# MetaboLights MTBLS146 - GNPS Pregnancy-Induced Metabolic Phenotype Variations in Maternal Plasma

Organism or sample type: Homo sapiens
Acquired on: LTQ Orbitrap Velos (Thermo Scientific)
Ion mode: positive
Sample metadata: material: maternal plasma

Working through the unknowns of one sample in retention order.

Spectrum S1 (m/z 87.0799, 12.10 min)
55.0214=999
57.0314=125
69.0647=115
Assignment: Ion formula probably C5H11O+. A better scan would help confirm this. Some main peaks are unassigned, so the spectrum may be mixed.

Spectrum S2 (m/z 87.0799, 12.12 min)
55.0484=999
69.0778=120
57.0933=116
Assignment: Ion formula probably C5H11O+. A better scan would help confirm this. Some main peaks are unassigned, so the spectrum may be mixed.

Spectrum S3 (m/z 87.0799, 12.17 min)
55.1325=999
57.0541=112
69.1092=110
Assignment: Ion formula C5H11O+; adduct and structure open. A better scan would help confirm this. Some main peaks are unassigned, so the spectrum may be mixed.

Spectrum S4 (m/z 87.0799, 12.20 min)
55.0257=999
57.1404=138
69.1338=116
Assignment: Ion formula C5H11O+; adduct and structure open. A better scan would help confirm this. Some main peaks are unassigned, so the spectrum may be mixed.

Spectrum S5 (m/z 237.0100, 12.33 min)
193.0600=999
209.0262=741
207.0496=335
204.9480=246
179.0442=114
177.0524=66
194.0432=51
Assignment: Likely inorganic or metal-containing ion. A better scan would help confirm this. (p = 0.59)

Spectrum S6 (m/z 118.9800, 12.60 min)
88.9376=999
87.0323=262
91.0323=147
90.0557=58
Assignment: Likely inorganic or metal-containing ion. A better scan would help confirm this. (p = 0.78)

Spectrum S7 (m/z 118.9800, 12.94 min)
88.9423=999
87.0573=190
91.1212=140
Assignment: Likely inorganic or metal-containing ion. A better scan would help confirm this. (p = 0.78)

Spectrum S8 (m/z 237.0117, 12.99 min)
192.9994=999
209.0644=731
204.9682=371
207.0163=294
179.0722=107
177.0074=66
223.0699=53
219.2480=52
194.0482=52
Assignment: Likely inorganic or metal-containing ion. A better scan would help confirm this. (p = 0.78)

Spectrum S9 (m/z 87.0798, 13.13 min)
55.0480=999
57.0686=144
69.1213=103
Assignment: Ion formula probably C5H11O+. A better scan would help confirm this. Some main peaks are unassigned, so the spectrum may be mixed.

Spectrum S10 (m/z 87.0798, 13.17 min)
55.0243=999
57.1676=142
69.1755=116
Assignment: Ion formula probably C5H11O+. A better scan would help confirm this. Some main peaks are unassigned, so the spectrum may be mixed.

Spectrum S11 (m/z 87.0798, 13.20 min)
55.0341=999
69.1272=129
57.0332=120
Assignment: Ion formula C5H11O+; adduct and structure open. A better scan would help confirm this. Some main peaks are unassigned, so the spectrum may be mixed.

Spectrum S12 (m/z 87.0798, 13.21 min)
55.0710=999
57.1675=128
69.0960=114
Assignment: Ion formula probably C5H11O+. A better scan would help confirm this. Some main peaks are unassigned, so the spectrum may be mixed.

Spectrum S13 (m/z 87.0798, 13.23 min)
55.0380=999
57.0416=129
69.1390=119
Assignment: Ion formula C5H11O+; adduct and structure open. A better scan would help confirm this. Some main peaks are unassigned, so the spectrum may be mixed.

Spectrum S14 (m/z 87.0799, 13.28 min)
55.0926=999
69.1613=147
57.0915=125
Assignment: Ion formula C5H11O+; adduct and structure open. A better scan would help confirm this. Some main peaks are unassigned, so the spectrum may be mixed.

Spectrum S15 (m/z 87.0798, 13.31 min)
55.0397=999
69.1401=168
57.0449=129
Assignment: Ion formula probably C5H11O+. A better scan would help confirm this. Some main peaks are unassigned, so the spectrum may be mixed.

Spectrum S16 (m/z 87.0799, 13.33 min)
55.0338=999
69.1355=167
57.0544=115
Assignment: Ion formula probably C5H11O+. A better scan would help confirm this. Some main peaks are unassigned, so the spectrum may be mixed.

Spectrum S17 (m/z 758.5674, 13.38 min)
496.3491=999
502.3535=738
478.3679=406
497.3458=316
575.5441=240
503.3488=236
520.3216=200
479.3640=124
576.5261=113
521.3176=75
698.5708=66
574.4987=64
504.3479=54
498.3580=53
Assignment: Ion formula probably C42H81NO8P+. A better scan would help confirm this. (p = 0.74).
Peaks:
- 575.5441: C38H71O3+
- 504.3479: C26H51NO6P+
- 503.3488: C27H52O6P+
- 502.3535: C23H53NO8P+
- 498.3580: C24H53NO7P+
- 479.3640: C29H52O3P+
- 478.3679: C25H53NO5P+

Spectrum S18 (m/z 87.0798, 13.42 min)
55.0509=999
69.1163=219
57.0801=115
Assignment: Ion formula probably C5H11O+. Some main peaks are unassigned, so the spectrum may be mixed.

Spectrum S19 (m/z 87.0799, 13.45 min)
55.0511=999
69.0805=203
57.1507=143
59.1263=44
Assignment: Ion formula probably C5H11O+. Some main peaks are unassigned, so the spectrum may be mixed.

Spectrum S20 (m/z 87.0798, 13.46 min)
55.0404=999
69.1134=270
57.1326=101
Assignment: Ion formula probably C5H11O+. A better scan would help confirm this. Some main peaks are unassigned, so the spectrum may be mixed.

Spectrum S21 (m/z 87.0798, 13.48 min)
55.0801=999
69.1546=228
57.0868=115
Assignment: Ion formula probably C5H11O+. A better scan would help confirm this. Some main peaks are unassigned, so the spectrum may be mixed.

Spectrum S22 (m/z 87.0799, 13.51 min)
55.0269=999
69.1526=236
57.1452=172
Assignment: Ion formula C5H11O+; adduct and structure open. A better scan would help confirm this. Some main peaks are unassigned, so the spectrum may be mixed.

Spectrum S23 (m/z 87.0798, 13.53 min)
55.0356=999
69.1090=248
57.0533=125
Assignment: Ion formula probably C5H11O+. A better scan would help confirm this. Some main peaks are unassigned, so the spectrum may be mixed.

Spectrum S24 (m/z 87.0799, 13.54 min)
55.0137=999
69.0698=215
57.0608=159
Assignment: Ion formula probably C5H11O+. A better scan would help confirm this. Some main peaks are unassigned, so the spectrum may be mixed.

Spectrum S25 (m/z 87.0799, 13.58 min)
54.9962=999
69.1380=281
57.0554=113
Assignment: Ion formula probably C5H11O+. A better scan would help confirm this. Some main peaks are unassigned, so the spectrum may be mixed.

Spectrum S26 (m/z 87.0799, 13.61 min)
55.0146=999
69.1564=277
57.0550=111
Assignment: Ion formula probably C5H11O+. A better scan would help confirm this. Some main peaks are unassigned, so the spectrum may be mixed.

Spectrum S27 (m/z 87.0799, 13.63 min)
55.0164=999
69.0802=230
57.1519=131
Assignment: Ion formula probably C5H11O+. A better scan would help confirm this. Some main peaks are unassigned, so the spectrum may be mixed.

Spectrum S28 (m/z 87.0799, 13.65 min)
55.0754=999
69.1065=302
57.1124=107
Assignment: Ion formula C5H11O+; adduct and structure open. A better scan would help confirm this. Some main peaks are unassigned, so the spectrum may be mixed.

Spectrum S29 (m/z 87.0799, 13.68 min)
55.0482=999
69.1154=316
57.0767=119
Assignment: Ion formula C5H11O+; adduct and structure open. A better scan would help confirm this. Some main peaks are unassigned, so the spectrum may be mixed.
